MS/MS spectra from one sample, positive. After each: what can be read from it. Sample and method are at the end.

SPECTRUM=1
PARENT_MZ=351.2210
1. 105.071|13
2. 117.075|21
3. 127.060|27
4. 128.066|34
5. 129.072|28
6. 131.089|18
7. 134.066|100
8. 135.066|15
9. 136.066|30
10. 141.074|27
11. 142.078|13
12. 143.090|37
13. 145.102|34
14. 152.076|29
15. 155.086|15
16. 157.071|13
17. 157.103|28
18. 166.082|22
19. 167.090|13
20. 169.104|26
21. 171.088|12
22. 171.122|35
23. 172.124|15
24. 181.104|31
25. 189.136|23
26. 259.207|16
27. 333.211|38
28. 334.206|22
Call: By mass alone: 157.103 C12H13+, 145.102 C11H13+, 105.071 C8H9+. No formula scored well. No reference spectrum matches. Observed at 1.4 min.

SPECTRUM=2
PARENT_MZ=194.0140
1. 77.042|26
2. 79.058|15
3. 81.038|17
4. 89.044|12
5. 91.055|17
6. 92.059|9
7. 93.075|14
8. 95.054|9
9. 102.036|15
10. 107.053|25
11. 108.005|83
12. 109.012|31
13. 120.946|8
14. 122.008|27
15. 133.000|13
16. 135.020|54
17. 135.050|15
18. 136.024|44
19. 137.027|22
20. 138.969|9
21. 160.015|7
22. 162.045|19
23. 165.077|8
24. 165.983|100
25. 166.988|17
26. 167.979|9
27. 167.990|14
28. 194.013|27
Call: Losses from the precursor: C2H4 to 165.983. No formula scored well. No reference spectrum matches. Observed at 1.8 min.

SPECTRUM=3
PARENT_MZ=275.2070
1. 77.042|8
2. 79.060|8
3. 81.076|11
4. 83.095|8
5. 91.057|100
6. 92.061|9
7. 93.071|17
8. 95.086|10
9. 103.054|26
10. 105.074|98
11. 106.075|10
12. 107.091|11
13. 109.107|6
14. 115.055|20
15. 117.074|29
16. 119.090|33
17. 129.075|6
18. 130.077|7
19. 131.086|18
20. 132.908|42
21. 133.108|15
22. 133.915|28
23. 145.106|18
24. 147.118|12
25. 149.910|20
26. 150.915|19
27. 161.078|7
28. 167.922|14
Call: No formula scored well. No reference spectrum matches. Observed at 1.5 min.

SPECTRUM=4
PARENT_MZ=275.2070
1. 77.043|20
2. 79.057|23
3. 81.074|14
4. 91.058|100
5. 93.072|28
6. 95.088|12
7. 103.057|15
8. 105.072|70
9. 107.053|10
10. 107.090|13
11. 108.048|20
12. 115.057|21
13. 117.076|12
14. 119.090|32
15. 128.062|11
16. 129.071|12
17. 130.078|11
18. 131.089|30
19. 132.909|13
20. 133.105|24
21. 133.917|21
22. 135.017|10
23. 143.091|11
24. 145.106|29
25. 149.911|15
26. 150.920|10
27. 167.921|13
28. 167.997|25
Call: No formula scored well. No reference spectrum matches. Observed at 1.4 min.

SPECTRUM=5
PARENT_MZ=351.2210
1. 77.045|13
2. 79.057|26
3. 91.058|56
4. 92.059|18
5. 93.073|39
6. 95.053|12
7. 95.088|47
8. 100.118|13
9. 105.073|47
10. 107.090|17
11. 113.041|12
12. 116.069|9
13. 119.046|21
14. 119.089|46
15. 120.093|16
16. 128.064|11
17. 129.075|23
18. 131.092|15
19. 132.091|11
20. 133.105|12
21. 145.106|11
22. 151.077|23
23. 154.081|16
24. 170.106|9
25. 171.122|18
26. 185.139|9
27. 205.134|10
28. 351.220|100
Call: Ion formula probably C20H31O5+. Much of the strong signal is not assigned to this ion. Observed at 1.6 min.

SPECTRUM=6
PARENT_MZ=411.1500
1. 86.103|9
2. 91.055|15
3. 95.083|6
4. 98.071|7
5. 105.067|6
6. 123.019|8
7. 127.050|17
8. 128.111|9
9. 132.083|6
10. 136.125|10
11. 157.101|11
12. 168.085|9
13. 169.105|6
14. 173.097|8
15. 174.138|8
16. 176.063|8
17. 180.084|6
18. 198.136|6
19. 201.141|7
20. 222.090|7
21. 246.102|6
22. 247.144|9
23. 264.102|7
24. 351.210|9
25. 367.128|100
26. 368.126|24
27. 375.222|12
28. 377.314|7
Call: By mass alone: 105.067 C3H9N2O2+, 91.055 C7H7+. No formula scored well. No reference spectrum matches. Observed at 1.5 min.

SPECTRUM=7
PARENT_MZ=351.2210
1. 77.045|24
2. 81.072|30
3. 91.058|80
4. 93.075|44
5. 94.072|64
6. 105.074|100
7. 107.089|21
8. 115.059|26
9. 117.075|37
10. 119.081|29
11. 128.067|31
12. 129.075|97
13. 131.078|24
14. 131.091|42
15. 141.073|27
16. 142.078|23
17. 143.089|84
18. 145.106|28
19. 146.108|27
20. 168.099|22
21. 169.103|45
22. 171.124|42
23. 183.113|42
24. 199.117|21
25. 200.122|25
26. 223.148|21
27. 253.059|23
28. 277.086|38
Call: Ion formula probably C20H31O5+. Much of the strong signal is not assigned to this ion. Observed at 1.4 min.

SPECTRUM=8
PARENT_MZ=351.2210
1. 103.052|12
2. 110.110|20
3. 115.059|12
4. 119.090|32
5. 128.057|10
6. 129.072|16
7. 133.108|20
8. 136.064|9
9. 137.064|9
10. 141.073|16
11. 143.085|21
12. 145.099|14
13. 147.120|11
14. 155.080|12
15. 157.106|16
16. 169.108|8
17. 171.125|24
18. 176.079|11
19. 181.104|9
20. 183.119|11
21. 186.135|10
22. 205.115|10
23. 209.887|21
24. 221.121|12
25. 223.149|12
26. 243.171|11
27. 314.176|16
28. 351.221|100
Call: Ion formula probably C20H31O5+. A better scan would help confirm this. Observed at 1.6 min.

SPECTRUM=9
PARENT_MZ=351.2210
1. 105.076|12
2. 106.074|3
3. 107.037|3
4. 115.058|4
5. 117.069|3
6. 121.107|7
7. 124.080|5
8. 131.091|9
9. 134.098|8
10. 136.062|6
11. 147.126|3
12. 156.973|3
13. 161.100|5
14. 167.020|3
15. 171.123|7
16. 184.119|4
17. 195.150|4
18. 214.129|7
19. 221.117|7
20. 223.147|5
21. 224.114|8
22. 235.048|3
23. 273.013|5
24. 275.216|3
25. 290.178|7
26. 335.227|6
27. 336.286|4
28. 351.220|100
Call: Ion formula probably C20H31O5+. A better scan would help confirm this. Observed at 1.7 min.

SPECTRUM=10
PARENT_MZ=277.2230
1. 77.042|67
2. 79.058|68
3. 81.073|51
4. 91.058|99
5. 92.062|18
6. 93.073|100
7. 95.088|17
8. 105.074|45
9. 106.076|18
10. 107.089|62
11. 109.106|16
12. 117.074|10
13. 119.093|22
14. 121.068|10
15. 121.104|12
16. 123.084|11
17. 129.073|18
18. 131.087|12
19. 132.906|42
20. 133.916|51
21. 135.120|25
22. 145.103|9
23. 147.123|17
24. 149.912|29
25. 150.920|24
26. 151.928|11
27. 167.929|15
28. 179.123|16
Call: No formula scored well. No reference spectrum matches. Observed at 1.8 min.

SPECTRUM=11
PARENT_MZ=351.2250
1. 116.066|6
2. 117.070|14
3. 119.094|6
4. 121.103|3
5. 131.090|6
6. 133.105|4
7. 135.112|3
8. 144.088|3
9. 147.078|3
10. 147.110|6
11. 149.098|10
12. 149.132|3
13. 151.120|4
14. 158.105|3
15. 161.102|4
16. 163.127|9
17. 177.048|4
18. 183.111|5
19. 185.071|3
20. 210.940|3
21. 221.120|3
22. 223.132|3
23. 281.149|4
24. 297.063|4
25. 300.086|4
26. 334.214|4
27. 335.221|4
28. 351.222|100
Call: By mass alone: 147.078 C5H11N2O3+, 121.103 C9H13+, 117.070 C9H9+. No formula scored well. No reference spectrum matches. Observed at 1.6 min.

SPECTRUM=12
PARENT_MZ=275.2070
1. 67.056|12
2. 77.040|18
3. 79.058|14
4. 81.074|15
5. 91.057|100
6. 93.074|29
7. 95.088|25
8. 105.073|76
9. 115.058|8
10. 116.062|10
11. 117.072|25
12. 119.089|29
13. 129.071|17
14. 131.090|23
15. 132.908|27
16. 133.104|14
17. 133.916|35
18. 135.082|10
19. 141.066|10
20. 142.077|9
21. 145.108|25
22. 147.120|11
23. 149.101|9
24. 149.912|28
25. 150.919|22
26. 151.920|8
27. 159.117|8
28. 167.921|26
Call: No formula scored well. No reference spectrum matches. Observed at 1.5 min.

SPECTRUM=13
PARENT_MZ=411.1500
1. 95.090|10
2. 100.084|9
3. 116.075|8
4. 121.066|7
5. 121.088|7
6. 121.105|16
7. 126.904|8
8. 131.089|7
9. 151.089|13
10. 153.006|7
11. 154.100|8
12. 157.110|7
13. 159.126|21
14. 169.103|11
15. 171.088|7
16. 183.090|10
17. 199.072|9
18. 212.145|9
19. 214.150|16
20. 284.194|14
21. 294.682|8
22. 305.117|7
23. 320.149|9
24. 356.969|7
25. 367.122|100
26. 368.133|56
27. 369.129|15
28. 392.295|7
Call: By mass alone: 169.103 C13H13+, 121.066 C8H9O+. No formula scored well. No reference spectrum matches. Observed at 1.4 min.

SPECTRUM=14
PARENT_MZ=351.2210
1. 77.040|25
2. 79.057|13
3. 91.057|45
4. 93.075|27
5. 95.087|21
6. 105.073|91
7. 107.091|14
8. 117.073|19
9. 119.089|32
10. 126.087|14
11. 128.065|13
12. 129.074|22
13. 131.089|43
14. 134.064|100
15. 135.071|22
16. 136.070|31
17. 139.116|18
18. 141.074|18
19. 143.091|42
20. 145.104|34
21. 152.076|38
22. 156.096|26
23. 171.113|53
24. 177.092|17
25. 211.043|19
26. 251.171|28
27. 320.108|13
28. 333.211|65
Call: Ion formula probably C20H31O5+. Much of the strong signal is not assigned to this ion. Observed at 1.4 min.

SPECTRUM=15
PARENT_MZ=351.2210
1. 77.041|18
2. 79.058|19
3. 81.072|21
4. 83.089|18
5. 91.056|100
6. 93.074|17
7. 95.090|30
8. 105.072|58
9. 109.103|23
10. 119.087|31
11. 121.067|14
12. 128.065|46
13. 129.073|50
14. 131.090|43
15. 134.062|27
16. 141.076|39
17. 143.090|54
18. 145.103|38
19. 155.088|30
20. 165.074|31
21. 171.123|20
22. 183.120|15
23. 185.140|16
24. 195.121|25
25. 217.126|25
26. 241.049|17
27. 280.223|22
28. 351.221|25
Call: Ion formula probably C20H31O5+. Much of the strong signal is not assigned to this ion. Observed at 1.4 min.

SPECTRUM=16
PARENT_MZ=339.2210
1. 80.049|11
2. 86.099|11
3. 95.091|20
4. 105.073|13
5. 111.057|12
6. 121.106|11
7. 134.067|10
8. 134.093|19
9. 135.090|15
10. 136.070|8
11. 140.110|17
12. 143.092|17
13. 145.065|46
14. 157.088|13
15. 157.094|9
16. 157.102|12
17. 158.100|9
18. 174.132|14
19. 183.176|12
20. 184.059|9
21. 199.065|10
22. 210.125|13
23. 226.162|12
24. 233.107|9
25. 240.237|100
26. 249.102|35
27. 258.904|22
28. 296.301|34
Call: No formula scored well. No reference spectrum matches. Observed at 1.5 min.

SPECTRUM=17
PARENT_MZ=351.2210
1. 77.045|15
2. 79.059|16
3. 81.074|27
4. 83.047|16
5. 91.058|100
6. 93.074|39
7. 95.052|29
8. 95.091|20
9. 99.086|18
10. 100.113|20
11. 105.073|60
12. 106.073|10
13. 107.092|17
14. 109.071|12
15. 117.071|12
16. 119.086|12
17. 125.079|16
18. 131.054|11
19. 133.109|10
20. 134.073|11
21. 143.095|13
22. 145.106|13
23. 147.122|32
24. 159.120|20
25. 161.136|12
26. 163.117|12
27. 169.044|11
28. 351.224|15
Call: Ion formula probably C20H31O5+. Much of the strong signal is not assigned to this ion. Observed at 1.6 min.

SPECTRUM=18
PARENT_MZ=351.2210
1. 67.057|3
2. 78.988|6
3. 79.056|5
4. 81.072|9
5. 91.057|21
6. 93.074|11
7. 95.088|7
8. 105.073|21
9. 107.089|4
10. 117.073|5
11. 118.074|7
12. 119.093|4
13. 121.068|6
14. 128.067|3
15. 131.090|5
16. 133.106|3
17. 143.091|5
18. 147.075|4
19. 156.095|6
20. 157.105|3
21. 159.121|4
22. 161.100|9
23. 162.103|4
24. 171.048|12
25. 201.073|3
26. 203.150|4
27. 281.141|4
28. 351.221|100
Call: Ion formula probably C20H31O5+. Observed at 1.6 min.

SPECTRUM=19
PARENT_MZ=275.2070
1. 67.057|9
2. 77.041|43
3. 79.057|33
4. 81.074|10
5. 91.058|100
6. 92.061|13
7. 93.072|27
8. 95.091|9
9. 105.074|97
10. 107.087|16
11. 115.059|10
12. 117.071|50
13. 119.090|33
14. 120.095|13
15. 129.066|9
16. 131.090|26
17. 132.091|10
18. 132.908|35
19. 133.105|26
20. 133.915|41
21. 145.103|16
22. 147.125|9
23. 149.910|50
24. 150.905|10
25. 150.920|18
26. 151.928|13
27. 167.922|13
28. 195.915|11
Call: By mass alone: 147.125 C5H15N4O+, 129.066 C5H9N2O2+. Candidate ion formulas, none certain: C15H31O2S+, score 0.22. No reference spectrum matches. Observed at 1.5 min.

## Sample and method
Species: Gaeumannomyces graminis
MS platform: Xevo G2 Q-Tof
Preparation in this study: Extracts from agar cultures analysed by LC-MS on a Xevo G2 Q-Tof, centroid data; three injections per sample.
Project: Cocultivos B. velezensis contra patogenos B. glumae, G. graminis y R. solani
